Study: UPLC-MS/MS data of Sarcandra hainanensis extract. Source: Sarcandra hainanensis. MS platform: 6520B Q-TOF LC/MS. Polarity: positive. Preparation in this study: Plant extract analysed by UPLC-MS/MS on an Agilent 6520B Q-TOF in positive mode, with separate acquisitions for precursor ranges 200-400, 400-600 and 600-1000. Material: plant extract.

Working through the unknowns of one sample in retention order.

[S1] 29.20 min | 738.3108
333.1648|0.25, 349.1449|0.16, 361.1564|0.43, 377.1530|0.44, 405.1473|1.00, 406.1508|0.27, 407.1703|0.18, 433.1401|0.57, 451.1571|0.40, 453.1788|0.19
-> No formula scored well. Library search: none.

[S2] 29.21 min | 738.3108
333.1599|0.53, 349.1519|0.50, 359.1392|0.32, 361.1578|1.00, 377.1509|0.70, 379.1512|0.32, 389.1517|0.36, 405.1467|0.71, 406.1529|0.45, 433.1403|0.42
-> Candidate ion formulas, none certain: C32H52NO18+ (100% of fragment height). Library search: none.

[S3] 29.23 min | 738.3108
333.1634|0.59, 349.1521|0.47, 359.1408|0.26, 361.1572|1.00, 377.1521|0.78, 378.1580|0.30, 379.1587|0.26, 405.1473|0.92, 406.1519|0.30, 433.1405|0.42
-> Candidate ion formulas, none certain: C32H52NO18+ (100% of fragment height). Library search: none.

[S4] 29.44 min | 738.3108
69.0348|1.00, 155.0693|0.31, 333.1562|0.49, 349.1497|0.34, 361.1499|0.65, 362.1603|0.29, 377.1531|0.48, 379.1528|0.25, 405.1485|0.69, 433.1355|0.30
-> No formula scored well. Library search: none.

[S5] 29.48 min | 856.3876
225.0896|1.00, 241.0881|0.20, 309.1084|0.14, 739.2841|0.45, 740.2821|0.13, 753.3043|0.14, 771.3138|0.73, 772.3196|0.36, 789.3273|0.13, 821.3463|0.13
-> Neutral losses: H2O + NH3 to 821.3463. No formula scored well. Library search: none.

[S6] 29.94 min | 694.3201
83.0488|0.11 [C5H7O+], 111.0904|0.05, 183.0801|0.16 [C13H11O+], 197.0927|0.14, 215.1066|0.06 [C14H15O2+], 223.0760|0.11 [C15H11O2+], 225.0896|1.00, 226.0931|0.17, 243.1004|0.15 [C15H15O3+], 467.1844|0.07
-> C38H48NO11+; most likely C38H44O11 as [M+NH4]+. No structure assigned.
Possible structures for C38H44O11 [M+NH4]+ (probability): Chlorahololide D, CC=C(C)C(=O)OCC1(O)C2CC2C2(C)C1CC1=C(COC(C)=O)C(=O)OC13C1C(=C(C)C(=O)OC)C(=O)C(O)C4(C)C1=C(CC32)C1CC14 0.51; COC(=O)C(C)=C1C(=O)C(O)C2(C)C3=C(CC4C5(OC(=O)C(COC(C)=O)=C5CC5C(O)(COC(=O)C=C(C)C)C6CC6C54C)C13)C1CC12 0.05; something else 0.44

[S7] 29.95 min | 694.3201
83.0487|0.16 [C5H7O+], 169.0987|0.07, 183.0763|0.21, 197.0947|0.41 [C14H13O+], 198.0981|0.09, 215.1029|0.08, 223.0757|0.10 [C15H11O2+], 225.0898|1.00, 226.0920|0.14, 243.0969|0.09
-> Tentatively Chlorahololide D, CC=C(C)C(=O)OCC1(O)C2CC2C2(C)C1CC1=C(COC(C)=O)C(=O)OC13C1C(=C(C)C(=O)OC)C(=O)C(O)C4(C)C1=C(CC32)C1CC14 (C38H44O11, [M+NH4]+).
Possible structures for C38H44O11 [M+NH4]+ (probability): Chlorahololide D, CC=C(C)C(=O)OCC1(O)C2CC2C2(C)C1CC1=C(COC(C)=O)C(=O)OC13C1C(=C(C)C(=O)OC)C(=O)C(O)C4(C)C1=C(CC32)C1CC14 0.50; COC(=O)C(C)=C1C(=O)C(O)C2(C)C3=C(CC4C5(OC(=O)C(COC(C)=O)=C5CC5C(O)(COC(=O)C=C(C)C)C6CC6C54C)C13)C1CC12 0.05; something else 0.45

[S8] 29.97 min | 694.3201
225.0899|1.00, 226.0932|0.13, 243.1016|0.17 [C15H15O3+], 275.1233|0.10, 343.1504|0.12 [C20H23O5+], 385.1649|0.11, 403.1655|0.09, 449.1726|0.12, 467.1830|0.32, 468.1837|0.11
-> C38H48NO11+; most likely C38H44O11 as [M+NH4]+. No structure assigned.
Possible structures for C38H44O11 [M+NH4]+ (probability): Chlorahololide D, CC=C(C)C(=O)OCC1(O)C2CC2C2(C)C1CC1=C(COC(C)=O)C(=O)OC13C1C(=C(C)C(=O)OC)C(=O)C(O)C4(C)C1=C(CC32)C1CC14 0.41; something else 0.59

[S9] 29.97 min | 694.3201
83.0485|0.10 [C5H7O+], 183.0802|0.14 [C13H11O+], 197.0960|0.13 [C14H13O+], 215.1044|0.08 [C14H15O2+], 223.0728|0.08 [C15H11O2+], 225.0900|1.00, 226.0926|0.19, 243.1006|0.15 [C15H15O3+], 449.1718|0.06, 467.1817|0.06
-> Tentatively Chlorahololide D, CC=C(C)C(=O)OCC1(O)C2CC2C2(C)C1CC1=C(COC(C)=O)C(=O)OC13C1C(=C(C)C(=O)OC)C(=O)C(O)C4(C)C1=C(CC32)C1CC14 (C38H44O11, [M+NH4]+). Class: Prenol lipids.
Possible structures for C38H44O11 [M+NH4]+ (probability): Chlorahololide D, CC=C(C)C(=O)OCC1(O)C2CC2C2(C)C1CC1=C(COC(C)=O)C(=O)OC13C1C(=C(C)C(=O)OC)C(=O)C(O)C4(C)C1=C(CC32)C1CC14 0.50; COC(=O)C(C)=C1C(=O)C(O)C2(C)C3=C(CC4C5(OC(=O)C(COC(C)=O)=C5CC5C(O)(COC(=O)C=C(C)C)C6CC6C54C)C13)C1CC12 0.05; something else 0.45

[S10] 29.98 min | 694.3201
83.0490|0.11 [C5H7O+], 169.0987|0.08, 183.0782|0.22 [C13H11O+], 197.0947|0.42 [C14H13O+], 198.0983|0.05, 215.1042|0.06 [C14H15O2+], 223.0721|0.08, 225.0898|1.00, 226.0933|0.18, 243.0986|0.10 [C15H15O3+]
-> Tentatively Chlorahololide D, CC=C(C)C(=O)OCC1(O)C2CC2C2(C)C1CC1=C(COC(C)=O)C(=O)OC13C1C(=C(C)C(=O)OC)C(=O)C(O)C4(C)C1=C(CC32)C1CC14 (C38H44O11, [M+NH4]+).
Possible structures for C38H44O11 [M+NH4]+ (probability): Chlorahololide D, CC=C(C)C(=O)OCC1(O)C2CC2C2(C)C1CC1=C(COC(C)=O)C(=O)OC13C1C(=C(C)C(=O)OC)C(=O)C(O)C4(C)C1=C(CC32)C1CC14 0.51; COC(=O)C(C)=C1C(=O)C(O)C2(C)C3=C(CC4C5(OC(=O)C(COC(C)=O)=C5CC5C(O)(COC(=O)C=C(C)C)C6CC6C54C)C13)C1CC12 0.05; something else 0.44

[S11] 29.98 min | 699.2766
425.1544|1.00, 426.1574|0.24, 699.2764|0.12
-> Tentative composition C38H44NaO11+. Another ion of the same compound would help confirm this.

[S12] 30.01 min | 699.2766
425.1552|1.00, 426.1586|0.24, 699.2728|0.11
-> Tentative composition C38H44NaO11+. Another ion of the same compound would help confirm this.

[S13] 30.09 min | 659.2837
83.0499|0.13 [C5H7O+], 197.0946|0.26 [C14H13O+], 213.0894|0.12 [C14H13O2+], 215.1056|0.16 [C14H15O2+], 223.0742|0.21 [C15H11O2+], 225.0896|1.00, 226.0946|0.17, 227.1055|0.08 [C15H15O2+], 241.0837|0.10 [C15H13O3+], 449.1732|0.16 [C30H25O4+]
-> Tentative composition C38H43O10+.

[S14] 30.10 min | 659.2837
55.0544|0.14 [C4H7+], 83.0509|0.28, 169.0985|0.25, 183.0811|0.13, 197.0935|0.75 [C14H13O+], 213.0917|0.19, 215.1062|0.18 [C14H15O2+], 223.0754|0.30 [C15H11O2+], 225.0890|1.00, 226.0952|0.16
-> Tentative composition C38H43O10+.

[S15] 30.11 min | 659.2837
83.0497|0.16 [C5H7O+], 197.0938|0.13 [C14H13O+], 215.1041|0.12 [C14H15O2+], 223.0736|0.19 [C15H11O2+], 225.0897|1.00, 226.0909|0.20, 241.0847|0.13 [C15H13O3+], 439.1908|0.18, 449.1729|0.23 [C30H25O4+], 467.1809|0.18 [C30H27O5+]
-> Tentative composition C38H43O10+.

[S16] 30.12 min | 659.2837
83.0496|0.16 [C5H7O+], 183.0819|0.10, 197.0953|0.33 [C14H13O+], 213.0886|0.15 [C14H13O2+], 215.1053|0.20 [C14H15O2+], 223.0748|0.25 [C15H11O2+], 225.0907|1.00, 226.0940|0.19, 241.0849|0.12 [C15H13O3+], 449.1705|0.14 [C30H25O4+]
-> Tentative composition C38H43O10+.

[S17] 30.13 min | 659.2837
83.0490|0.26 [C5H7O+], 169.0986|0.27, 197.0939|0.65 [C14H13O+], 198.0986|0.14, 213.0909|0.23 [C14H13O2+], 215.1059|0.22 [C14H15O2+], 223.0739|0.42 [C15H11O2+], 225.0907|1.00, 226.0941|0.22, 241.0841|0.13 [C15H13O3+]
-> Tentative composition C38H43O10+.

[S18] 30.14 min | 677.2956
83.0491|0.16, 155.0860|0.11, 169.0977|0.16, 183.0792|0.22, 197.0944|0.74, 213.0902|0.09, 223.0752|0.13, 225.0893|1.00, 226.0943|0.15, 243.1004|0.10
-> Small ions: 155.0860 C12H11+. No formula scored well. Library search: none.

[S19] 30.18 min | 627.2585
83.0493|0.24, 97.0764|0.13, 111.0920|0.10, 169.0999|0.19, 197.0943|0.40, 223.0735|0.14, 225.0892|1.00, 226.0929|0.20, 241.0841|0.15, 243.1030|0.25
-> Small ions: 111.0920 C6H11N2+, 97.0764 C5H9N2+. No formula scored well. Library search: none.

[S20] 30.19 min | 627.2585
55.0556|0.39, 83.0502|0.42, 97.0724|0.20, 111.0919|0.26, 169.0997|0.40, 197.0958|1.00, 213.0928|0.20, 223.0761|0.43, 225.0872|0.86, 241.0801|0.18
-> Small ions: 111.0919 C6H11N2+. No formula scored well. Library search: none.

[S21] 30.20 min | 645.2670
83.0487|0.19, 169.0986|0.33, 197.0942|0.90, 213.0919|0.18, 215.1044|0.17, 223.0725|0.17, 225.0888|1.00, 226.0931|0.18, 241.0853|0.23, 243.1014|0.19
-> No formula scored well. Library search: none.

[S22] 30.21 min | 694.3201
225.0905|1.00, 226.0936|0.15, 243.1004|0.19 [C15H15O3+], 275.1262|0.10 [C16H19O4+], 385.1631|0.15 [C22H25O6+], 403.1719|0.10 [C22H27O7+], 439.1883|0.10 [C29H27O4+], 449.1726|0.09, 467.1838|0.32, 468.1861|0.10
-> C38H48NO11+; most likely C38H44O11 as [M+NH4]+. No structure assigned.
Possible structures for C38H44O11 [M+NH4]+ (probability): Chlorahololide D, CC=C(C)C(=O)OCC1(O)C2CC2C2(C)C1CC1=C(COC(C)=O)C(=O)OC13C1C(=C(C)C(=O)OC)C(=O)C(O)C4(C)C1=C(CC32)C1CC14 0.41; something else 0.59

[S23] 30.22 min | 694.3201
83.0494|0.09 [C5H7O+], 183.0795|0.13 [C13H11O+], 197.0950|0.14 [C14H13O+], 215.1055|0.06 [C14H15O2+], 223.0744|0.06 [C15H11O2+], 225.0907|1.00, 225.2193|0.06 [C15H29O+], 226.0936|0.15, 243.1003|0.14 [C15H15O3+], 467.1833|0.05
-> Tentatively Chlorahololide D, CC=C(C)C(=O)OCC1(O)C2CC2C2(C)C1CC1=C(COC(C)=O)C(=O)OC13C1C(=C(C)C(=O)OC)C(=O)C(O)C4(C)C1=C(CC32)C1CC14 (C38H44O11, [M+NH4]+).
Possible structures for C38H44O11 [M+NH4]+ (probability): Chlorahololide D, CC=C(C)C(=O)OCC1(O)C2CC2C2(C)C1CC1=C(COC(C)=O)C(=O)OC13C1C(=C(C)C(=O)OC)C(=O)C(O)C4(C)C1=C(CC32)C1CC14 0.51; COC(=O)C(C)=C1C(=O)C(O)C2(C)C3=C(CC4C5(OC(=O)C(COC(C)=O)=C5CC5C(O)(COC(=O)C=C(C)C)C6CC6C54C)C13)C1CC12 0.05; something else 0.44

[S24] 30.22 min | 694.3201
83.0493|0.11 [C5H7O+], 169.0996|0.07 [C13H13+], 183.0795|0.19 [C13H11O+], 197.0952|0.42 [C14H13O+], 215.1052|0.06 [C14H15O2+], 223.0748|0.07 [C15H11O2+], 225.0907|1.00, 225.2196|0.06 [C15H29O+], 226.0932|0.16, 243.1004|0.09 [C15H15O3+]
-> Tentatively Chlorahololide D, CC=C(C)C(=O)OCC1(O)C2CC2C2(C)C1CC1=C(COC(C)=O)C(=O)OC13C1C(=C(C)C(=O)OC)C(=O)C(O)C4(C)C1=C(CC32)C1CC14 (C38H44O11, [M+NH4]+).
Possible structures for C38H44O11 [M+NH4]+ (probability): Chlorahololide D, CC=C(C)C(=O)OCC1(O)C2CC2C2(C)C1CC1=C(COC(C)=O)C(=O)OC13C1C(=C(C)C(=O)OC)C(=O)C(O)C4(C)C1=C(CC32)C1CC14 0.51; COC(=O)C(C)=C1C(=O)C(O)C2(C)C3=C(CC4C5(OC(=O)C(COC(C)=O)=C5CC5C(O)(COC(=O)C=C(C)C)C6CC6C54C)C13)C1CC12 0.05; something else 0.44

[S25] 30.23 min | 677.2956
83.0494|0.09 [C5H7O+], 183.0781|0.10 [C13H11O+], 197.0923|0.09, 223.0738|0.07 [C15H11O2+], 225.0892|1.00, 226.0907|0.16, 243.0998|0.15 [C15H15O3+], 343.1532|0.07 [C20H23O5+], 439.1919|0.07 [C22H31O9+], 467.1837|0.17 [C30H27O5+]
-> Tentative composition C38H45O11+. Another ion of the same compound would help confirm this.

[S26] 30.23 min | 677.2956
83.0489|0.11 [C5H7O+], 183.0786|0.15 [C13H11O+], 197.0950|0.19 [C14H13O+], 215.1061|0.05 [C14H15O2+], 223.0733|0.10 [C15H11O2+], 225.0887|1.00, 226.0916|0.12, 241.0826|0.04, 243.1007|0.10 [C15H15O3+]
-> Tentative composition C38H45O11+. Another ion of the same compound would help confirm this.

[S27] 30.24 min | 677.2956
83.0491|0.13 [C5H7O+], 169.0991|0.15 [C13H13+], 183.0805|0.24 [C13H11O+], 197.0942|0.66 [C14H13O+], 198.0981|0.14, 213.0906|0.11 [C14H13O2+], 215.1059|0.13 [C14H15O2+], 223.0755|0.15 [C15H11O2+], 225.0902|1.00, 226.0948|0.12
-> Tentative composition C38H45O11+. Another ion of the same compound would help confirm this.

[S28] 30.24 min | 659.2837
83.0485|0.18 [C5H7O+], 197.0940|0.13 [C14H13O+], 223.0727|0.18 [C15H11O2+], 225.0898|1.00, 226.0928|0.16, 241.0842|0.15 [C15H13O3+], 243.0986|0.15 [C15H15O3+], 449.1692|0.29 [C30H25O4+], 467.1817|0.21 [C30H27O5+], 509.1927|0.11 [C32H29O6+]
-> Tentative composition C38H43O10+.

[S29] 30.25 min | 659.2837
83.0494|0.19 [C5H7O+], 183.0776|0.09, 197.0939|0.27 [C14H13O+], 213.0872|0.14, 215.1041|0.15 [C14H15O2+], 223.0741|0.23 [C15H11O2+], 225.0897|1.00, 226.0937|0.13, 241.0834|0.11 [C15H13O3+], 449.1723|0.15 [C30H25O4+]
-> Tentative composition C38H43O10+.

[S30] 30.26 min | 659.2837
55.0552|0.14 [C4H7+], 83.0489|0.26 [C5H7O+], 169.0992|0.21 [C13H13+], 183.0791|0.16 [C13H11O+], 197.0950|0.67 [C14H13O+], 213.0892|0.21 [C14H13O2+], 215.1058|0.23 [C14H15O2+], 223.0742|0.34 [C15H11O2+], 225.0899|1.00, 226.0941|0.21
-> Tentative composition C38H43O10+.

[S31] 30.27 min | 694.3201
225.0903|1.00, 226.0935|0.15, 243.1004|0.18 [C15H15O3+], 275.1259|0.10 [C16H19O4+], 385.1629|0.15 [C22H25O6+], 403.1725|0.10 [C22H27O7+], 439.1880|0.09 [C29H27O4+], 449.1721|0.09, 467.1836|0.32, 468.1863|0.10
-> C38H48NO11+; most likely C38H44O11 as [M+NH4]+. No structure assigned.
Possible structures for C38H44O11 [M+NH4]+ (probability): Chlorahololide D, CC=C(C)C(=O)OCC1(O)C2CC2C2(C)C1CC1=C(COC(C)=O)C(=O)OC13C1C(=C(C)C(=O)OC)C(=O)C(O)C4(C)C1=C(CC32)C1CC14 0.41; something else 0.59

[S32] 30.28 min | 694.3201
83.0494|0.08 [C5H7O+], 183.0795|0.13 [C13H11O+], 197.0951|0.13 [C14H13O+], 215.1049|0.05 [C14H15O2+], 223.0746|0.06 [C15H11O2+], 225.0905|1.00, 225.2189|0.05 [C15H29O+], 226.0932|0.15, 243.1003|0.13 [C15H15O3+], 467.1826|0.05
-> Tentatively Chlorahololide D, CC=C(C)C(=O)OCC1(O)C2CC2C2(C)C1CC1=C(COC(C)=O)C(=O)OC13C1C(=C(C)C(=O)OC)C(=O)C(O)C4(C)C1=C(CC32)C1CC14 (C38H44O11, [M+NH4]+).
Possible structures for C38H44O11 [M+NH4]+ (probability): Chlorahololide D, CC=C(C)C(=O)OCC1(O)C2CC2C2(C)C1CC1=C(COC(C)=O)C(=O)OC13C1C(=C(C)C(=O)OC)C(=O)C(O)C4(C)C1=C(CC32)C1CC14 0.51; COC(=O)C(C)=C1C(=O)C(O)C2(C)C3=C(CC4C5(OC(=O)C(COC(C)=O)=C5CC5C(O)(COC(=O)C=C(C)C)C6CC6C54C)C13)C1CC12 0.05; something else 0.44

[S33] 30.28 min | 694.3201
83.0495|0.10 [C5H7O+], 169.0999|0.07 [C13H13+], 183.0794|0.19 [C13H11O+], 197.0954|0.42 [C14H13O+], 198.0984|0.06, 215.1057|0.06 [C14H15O2+], 223.0749|0.07 [C15H11O2+], 225.0905|1.00, 226.0937|0.16, 243.1001|0.09 [C15H15O3+]
-> Tentatively Chlorahololide D, CC=C(C)C(=O)OCC1(O)C2CC2C2(C)C1CC1=C(COC(C)=O)C(=O)OC13C1C(=C(C)C(=O)OC)C(=O)C(O)C4(C)C1=C(CC32)C1CC14 (C38H44O11, [M+NH4]+).
Possible structures for C38H44O11 [M+NH4]+ (probability): Chlorahololide D, CC=C(C)C(=O)OCC1(O)C2CC2C2(C)C1CC1=C(COC(C)=O)C(=O)OC13C1C(=C(C)C(=O)OC)C(=O)C(O)C4(C)C1=C(CC32)C1CC14 0.51; COC(=O)C(C)=C1C(=O)C(O)C2(C)C3=C(CC4C5(OC(=O)C(COC(C)=O)=C5CC5C(O)(COC(=O)C=C(C)C)C6CC6C54C)C13)C1CC12 0.05; something else 0.44

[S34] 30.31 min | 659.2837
83.0489|0.13 [C5H7O+], 111.0920|0.12, 215.1073|0.13 [C14H15O2+], 223.0732|0.16 [C15H11O2+], 225.0896|1.00, 226.0945|0.21, 439.1888|0.18 [C29H27O4+], 449.1700|0.27 [C30H25O4+], 467.1782|0.20, 509.1957|0.11 [C32H29O6+]
-> Tentative composition C38H43O10+.
